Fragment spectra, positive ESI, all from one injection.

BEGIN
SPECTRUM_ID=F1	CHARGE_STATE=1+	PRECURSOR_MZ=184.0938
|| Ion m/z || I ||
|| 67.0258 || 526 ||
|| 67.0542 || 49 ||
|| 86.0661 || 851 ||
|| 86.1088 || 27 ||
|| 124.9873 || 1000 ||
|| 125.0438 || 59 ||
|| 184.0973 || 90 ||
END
Ion formula C7H15NNaO3+; adduct and structure open. Another ion of the same compound would help confirm this. Much of the strong signal is not assigned to this ion. Retention time: 1047 s.

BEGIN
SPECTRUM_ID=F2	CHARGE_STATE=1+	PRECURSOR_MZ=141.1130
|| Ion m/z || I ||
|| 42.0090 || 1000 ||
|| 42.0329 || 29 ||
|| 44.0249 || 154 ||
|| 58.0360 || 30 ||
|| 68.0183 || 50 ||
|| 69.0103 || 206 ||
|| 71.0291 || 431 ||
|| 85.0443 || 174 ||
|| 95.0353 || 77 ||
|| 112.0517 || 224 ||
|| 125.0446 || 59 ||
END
Ion C6H13N4+, likely [M+H]+ of C6H12N4; structure open. Confidence 0.86. Retention time: 1049 s.
Structure candidates for C6H12N4 [M+H]+, most likely first: Methenamine, C1N2CN3CN1CN(C2)C3 (20%); not listed (80%)

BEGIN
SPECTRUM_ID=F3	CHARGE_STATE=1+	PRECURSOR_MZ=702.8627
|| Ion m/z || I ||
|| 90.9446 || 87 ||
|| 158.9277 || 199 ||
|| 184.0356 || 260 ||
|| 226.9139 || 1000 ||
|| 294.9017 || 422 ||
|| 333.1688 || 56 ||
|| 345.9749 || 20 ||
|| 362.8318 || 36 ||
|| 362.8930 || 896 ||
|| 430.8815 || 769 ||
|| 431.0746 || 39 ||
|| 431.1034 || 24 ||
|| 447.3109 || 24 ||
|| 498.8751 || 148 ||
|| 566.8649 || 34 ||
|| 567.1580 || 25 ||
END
Probably not a sample metabolite as such: salt cluster ion, C10H10O20Na11+. A better scan would help confirm this. Confidence 0.85. Retention time: 1050 s.

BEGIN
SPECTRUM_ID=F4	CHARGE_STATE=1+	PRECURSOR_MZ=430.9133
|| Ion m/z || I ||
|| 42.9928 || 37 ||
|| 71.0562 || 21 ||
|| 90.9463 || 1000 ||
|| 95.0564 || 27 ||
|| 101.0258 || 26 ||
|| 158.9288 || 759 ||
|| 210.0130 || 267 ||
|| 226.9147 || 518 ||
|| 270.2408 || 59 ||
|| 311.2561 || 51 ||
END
Likely inorganic or metal-containing ion. Confidence 0.80. Retention time: 1054 s.

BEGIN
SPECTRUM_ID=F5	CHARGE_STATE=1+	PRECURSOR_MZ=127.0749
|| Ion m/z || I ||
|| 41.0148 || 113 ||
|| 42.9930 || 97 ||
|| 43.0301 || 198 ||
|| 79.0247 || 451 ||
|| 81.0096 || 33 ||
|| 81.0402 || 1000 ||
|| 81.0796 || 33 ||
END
Ion formula probably C7H11O2+. A better scan would help confirm this. Much of the strong signal is not assigned to this ion. Retention time: 1056 s.

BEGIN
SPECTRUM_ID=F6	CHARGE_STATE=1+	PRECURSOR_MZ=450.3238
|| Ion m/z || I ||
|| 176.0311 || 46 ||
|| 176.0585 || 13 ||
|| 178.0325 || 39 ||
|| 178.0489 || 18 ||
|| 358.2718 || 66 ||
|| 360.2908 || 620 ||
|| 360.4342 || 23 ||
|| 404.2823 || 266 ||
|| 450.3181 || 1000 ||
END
Mass differences fit C2H6O to 404.2823. Tentative formulas, best first: C23H48NO5S+ 0.44. Retention time: 1063 s.

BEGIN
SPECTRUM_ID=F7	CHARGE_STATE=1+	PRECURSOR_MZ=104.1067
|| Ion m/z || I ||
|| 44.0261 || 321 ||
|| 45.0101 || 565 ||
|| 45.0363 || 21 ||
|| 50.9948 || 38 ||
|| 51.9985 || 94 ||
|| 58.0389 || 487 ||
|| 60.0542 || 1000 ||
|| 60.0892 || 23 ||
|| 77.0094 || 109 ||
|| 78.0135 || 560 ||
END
Ion formula C5H14NO+; adduct and structure open. A better scan would help confirm this. Much of the strong signal is not assigned to this ion. Retention time: 1082 s.

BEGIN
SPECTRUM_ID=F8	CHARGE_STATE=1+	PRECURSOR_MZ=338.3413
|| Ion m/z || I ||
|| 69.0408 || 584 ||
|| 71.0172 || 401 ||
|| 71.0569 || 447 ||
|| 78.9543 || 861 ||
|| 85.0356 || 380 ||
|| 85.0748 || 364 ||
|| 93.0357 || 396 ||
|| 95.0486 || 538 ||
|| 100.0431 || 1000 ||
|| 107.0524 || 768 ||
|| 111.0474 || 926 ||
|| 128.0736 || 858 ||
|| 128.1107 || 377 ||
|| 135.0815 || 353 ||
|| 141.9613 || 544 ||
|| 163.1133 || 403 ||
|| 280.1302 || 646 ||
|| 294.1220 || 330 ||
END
Fragments with one fitting formula: 135.0815 C9H11O+. Retention time: 1088 s.

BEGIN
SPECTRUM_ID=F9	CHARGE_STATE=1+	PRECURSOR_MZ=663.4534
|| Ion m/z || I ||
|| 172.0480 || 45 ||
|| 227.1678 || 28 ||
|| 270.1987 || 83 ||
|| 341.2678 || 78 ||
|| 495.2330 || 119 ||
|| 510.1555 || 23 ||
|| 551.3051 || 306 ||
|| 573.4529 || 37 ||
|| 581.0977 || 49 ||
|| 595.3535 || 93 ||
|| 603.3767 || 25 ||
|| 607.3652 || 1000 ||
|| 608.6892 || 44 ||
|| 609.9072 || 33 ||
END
Ion formula probably C42H64O4P+. A better scan would help confirm this. Much of the strong signal is not assigned to this ion. Retention time: 1098 s.

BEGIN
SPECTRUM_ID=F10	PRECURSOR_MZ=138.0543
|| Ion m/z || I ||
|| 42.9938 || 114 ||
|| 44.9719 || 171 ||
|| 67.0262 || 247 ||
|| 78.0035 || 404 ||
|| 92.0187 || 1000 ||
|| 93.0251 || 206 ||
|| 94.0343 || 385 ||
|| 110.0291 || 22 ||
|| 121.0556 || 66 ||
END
Ion formula probably C7H8NO2+. Much of the strong signal is not assigned to this ion. Retention time: 1104 s.

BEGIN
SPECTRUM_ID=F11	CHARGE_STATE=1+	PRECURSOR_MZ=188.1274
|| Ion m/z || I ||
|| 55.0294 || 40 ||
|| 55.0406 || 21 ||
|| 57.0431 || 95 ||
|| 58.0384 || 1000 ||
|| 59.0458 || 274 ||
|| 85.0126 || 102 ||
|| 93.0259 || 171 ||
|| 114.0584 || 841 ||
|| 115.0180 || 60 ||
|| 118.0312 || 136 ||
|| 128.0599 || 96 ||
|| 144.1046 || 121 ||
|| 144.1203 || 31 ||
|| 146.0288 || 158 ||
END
Ion formula probably C9H18NO3+. Much of the strong signal is not assigned to this ion. Retention time: 1115 s.

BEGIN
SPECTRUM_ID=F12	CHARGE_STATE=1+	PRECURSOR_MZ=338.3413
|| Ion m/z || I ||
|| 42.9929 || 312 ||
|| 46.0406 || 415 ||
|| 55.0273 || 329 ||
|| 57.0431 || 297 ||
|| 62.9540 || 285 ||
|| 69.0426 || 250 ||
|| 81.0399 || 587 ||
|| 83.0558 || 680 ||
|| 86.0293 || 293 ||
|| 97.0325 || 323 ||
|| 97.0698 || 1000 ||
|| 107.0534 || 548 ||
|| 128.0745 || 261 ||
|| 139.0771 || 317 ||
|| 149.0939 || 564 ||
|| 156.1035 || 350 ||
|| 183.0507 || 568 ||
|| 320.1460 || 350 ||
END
Ion formula probably C22H44NO+. Much of the strong signal is not assigned to this ion. Retention time: 1119 s.

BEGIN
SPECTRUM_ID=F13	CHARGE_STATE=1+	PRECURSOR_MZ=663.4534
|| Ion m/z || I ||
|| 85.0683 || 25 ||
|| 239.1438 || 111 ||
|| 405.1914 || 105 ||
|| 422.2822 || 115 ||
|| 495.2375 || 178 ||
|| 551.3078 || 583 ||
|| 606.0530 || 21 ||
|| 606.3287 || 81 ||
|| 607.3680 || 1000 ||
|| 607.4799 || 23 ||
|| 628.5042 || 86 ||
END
Ion formula probably C42H64O4P+. A better scan would help confirm this. Much of the strong signal is not assigned to this ion. Retention time: 1131 s.

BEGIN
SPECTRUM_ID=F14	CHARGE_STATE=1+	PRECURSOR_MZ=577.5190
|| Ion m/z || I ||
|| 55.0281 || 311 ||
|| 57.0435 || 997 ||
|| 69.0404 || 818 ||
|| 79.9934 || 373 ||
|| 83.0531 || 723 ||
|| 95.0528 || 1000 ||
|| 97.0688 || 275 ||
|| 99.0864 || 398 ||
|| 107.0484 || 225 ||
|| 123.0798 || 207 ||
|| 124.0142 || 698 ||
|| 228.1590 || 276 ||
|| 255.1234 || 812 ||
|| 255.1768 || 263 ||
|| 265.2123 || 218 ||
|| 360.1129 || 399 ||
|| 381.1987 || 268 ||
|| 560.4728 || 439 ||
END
Ion formula probably C37H69O4+. A better scan would help confirm this. Much of the strong signal is not assigned to this ion. Retention time: 1140 s.

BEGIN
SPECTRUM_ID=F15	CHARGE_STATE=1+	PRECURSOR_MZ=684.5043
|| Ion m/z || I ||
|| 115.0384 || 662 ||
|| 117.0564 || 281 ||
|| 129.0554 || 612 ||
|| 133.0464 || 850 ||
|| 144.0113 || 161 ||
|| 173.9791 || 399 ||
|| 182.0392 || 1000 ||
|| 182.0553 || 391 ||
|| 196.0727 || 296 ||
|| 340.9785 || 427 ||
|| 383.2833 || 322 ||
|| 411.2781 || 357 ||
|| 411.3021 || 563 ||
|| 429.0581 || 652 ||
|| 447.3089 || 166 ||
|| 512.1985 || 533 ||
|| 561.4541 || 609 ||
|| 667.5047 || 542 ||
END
Fragments with one fitting formula: 129.0554 C6H9O3+, 115.0384 C5H7O3+. Retention time: 1141 s.

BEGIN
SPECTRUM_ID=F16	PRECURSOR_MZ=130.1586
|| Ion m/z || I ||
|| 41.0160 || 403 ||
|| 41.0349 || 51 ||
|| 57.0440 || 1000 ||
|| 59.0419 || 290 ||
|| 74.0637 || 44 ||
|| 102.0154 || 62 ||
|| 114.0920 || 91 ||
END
Ion formula C8H20N+; adduct and structure open. Much of the strong signal is not assigned to this ion. Retention time: 1143 s.

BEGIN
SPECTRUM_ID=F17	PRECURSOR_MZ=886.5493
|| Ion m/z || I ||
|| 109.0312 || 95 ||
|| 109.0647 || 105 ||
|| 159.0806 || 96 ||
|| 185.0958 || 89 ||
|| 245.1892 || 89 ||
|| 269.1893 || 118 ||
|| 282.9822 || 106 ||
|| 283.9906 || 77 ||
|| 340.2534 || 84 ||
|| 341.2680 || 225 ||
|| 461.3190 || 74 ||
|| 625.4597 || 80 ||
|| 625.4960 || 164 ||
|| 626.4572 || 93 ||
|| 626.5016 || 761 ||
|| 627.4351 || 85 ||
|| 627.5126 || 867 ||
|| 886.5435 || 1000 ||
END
Tentatively the lipid PI 36:2 (C45H83O13P, [M+Na]+). What was isolated is the M+1 isotope of that ion. Confidence 0.61. Retention time: 1147 s.

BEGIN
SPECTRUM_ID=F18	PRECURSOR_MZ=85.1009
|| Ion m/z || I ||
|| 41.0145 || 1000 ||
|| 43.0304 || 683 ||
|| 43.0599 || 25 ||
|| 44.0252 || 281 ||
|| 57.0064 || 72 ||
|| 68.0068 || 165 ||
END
Ion formula probably C6H13+. Much of the strong signal is not assigned to this ion. Retention time: 1155 s.

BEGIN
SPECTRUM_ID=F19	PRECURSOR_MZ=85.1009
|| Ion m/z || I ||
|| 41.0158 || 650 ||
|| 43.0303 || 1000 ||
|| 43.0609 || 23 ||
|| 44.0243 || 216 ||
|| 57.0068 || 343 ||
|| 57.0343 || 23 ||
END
Ion formula probably C6H13+. Much of the strong signal is not assigned to this ion. Retention time: 1187 s.

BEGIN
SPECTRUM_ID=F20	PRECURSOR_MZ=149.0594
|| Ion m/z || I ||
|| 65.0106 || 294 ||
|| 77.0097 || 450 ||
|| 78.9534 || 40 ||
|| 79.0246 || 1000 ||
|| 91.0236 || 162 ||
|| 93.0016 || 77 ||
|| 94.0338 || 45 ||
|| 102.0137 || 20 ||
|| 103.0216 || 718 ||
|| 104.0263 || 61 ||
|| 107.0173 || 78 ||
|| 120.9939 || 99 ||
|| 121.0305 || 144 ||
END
Ion formula probably C9H9O2+. Another ion of the same compound would help confirm this. Much of the strong signal is not assigned to this ion. Retention time: 1188 s.

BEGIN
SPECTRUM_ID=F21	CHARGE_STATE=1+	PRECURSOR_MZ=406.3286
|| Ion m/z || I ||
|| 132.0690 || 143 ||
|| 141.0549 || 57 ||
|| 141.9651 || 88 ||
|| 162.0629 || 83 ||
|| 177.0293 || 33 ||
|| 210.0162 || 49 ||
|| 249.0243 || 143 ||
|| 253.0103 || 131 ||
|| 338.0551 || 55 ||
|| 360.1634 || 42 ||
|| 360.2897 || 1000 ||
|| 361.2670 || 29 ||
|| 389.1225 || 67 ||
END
Mass differences fit C2H6O to 360.2897. [M+H]+ of C25H43NO3; best candidate, uncertain: Minaxolone, CCOC1CC2(C)C(CCC3C4CCC(C(C)=O)C4(C)CC(N(C)C)C32)CC1O. Confidence 0.59. Retention time: 1194 s.
Structure candidates for C25H43NO3 [M+H]+, most likely first: Minaxolone, CCOC1CC2(C)C(CCC3C4CCC(C(C)=O)C4(C)CC(N(C)C)C32)CC1O (59%); not listed (41%)

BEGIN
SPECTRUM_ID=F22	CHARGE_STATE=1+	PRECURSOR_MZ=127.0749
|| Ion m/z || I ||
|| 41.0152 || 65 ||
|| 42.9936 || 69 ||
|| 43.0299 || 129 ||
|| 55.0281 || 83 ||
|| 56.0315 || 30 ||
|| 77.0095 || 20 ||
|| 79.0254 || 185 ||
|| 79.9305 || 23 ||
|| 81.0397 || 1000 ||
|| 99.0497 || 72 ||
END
Ion formula probably C7H11O2+. A better scan would help confirm this. Much of the strong signal is not assigned to this ion. Retention time: 1198 s.

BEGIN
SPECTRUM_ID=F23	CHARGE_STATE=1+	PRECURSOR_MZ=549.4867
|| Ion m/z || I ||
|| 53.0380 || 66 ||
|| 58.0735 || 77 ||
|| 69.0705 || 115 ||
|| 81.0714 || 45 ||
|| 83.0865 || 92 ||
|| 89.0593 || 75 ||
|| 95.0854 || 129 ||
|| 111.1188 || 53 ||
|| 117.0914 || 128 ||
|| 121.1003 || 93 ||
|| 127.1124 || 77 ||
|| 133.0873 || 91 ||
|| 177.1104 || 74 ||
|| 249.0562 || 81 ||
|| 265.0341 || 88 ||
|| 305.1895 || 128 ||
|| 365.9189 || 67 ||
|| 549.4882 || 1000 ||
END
Peaks explained: 121.1003 C9H13+, 117.0914 C6H13O2+, 95.0854 C7H11+, 69.0705 C5H9+. Ion formula probably C35H65O4+. Retention time: 1209 s.

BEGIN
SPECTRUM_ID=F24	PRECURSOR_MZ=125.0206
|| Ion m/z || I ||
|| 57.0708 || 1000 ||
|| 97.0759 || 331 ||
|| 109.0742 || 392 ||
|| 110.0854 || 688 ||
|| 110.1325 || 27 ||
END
Ion formula probably C4H6NaO3+. Much of the strong signal is not assigned to this ion. Retention time: 1216 s.

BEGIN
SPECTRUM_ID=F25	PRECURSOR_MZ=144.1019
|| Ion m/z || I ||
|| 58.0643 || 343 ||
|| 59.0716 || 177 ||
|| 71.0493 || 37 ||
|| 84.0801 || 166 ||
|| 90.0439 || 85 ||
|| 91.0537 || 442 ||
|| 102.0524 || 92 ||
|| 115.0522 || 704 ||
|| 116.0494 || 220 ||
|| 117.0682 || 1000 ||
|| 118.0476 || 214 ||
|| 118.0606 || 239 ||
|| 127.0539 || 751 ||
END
Mass differences fit C2H4O2 to 84.0801. Peaks explained: 91.0537 C7H7+, 84.0801 C5H10N+, 58.0643 C3H8N+. Ion formula probably C7H14NO2+. Much of the strong signal is not assigned to this ion. Retention time: 1219 s.

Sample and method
Organism or sample type: Homo sapiens
MS platform: 6545 Q-TOF LC/MS
Dose: 10 uL injection
Gradient duration: 120 min
Project: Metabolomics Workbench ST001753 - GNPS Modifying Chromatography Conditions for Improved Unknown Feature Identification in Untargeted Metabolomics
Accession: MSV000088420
